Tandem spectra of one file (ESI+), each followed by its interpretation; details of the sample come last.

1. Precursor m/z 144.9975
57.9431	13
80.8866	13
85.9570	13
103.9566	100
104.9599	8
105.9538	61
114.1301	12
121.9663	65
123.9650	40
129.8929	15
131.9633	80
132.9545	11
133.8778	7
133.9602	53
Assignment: Reads as inorganic or metal-containing ion. tR 511 s.

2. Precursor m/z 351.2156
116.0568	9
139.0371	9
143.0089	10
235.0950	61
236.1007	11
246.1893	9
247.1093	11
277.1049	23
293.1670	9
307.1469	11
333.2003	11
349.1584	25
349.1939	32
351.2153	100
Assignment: Ion formula probably C20H31O5+. This scan alone may not settle the call. tR 219 s.

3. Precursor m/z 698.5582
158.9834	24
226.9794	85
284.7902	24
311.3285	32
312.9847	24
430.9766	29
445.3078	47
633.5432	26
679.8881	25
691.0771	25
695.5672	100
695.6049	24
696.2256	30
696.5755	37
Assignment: Reads as inorganic or metal-containing ion. tR 524 s.

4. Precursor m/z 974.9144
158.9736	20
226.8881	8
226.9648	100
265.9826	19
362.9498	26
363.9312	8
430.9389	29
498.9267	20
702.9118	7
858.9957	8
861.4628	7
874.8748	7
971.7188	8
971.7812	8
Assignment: Ion formula probably C62H120NO6+. Some main peaks are unassigned, so the spectrum may be mixed. tR 571 s.

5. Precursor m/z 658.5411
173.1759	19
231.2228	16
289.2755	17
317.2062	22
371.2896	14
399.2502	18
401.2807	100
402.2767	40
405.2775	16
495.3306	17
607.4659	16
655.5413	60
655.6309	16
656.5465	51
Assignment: Ion formula probably C41H72NO5+. tR 514 s.

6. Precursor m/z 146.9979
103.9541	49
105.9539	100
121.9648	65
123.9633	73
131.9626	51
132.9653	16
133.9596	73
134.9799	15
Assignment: Reads as inorganic or metal-containing ion. tR 503 s.

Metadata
Source given for the study: LapTop
Mass spectrometer: maXis
Study design: 47 runs from 96-well plate positions, measured on a maXis instrument.
Dataset: LapTop v2
Accession: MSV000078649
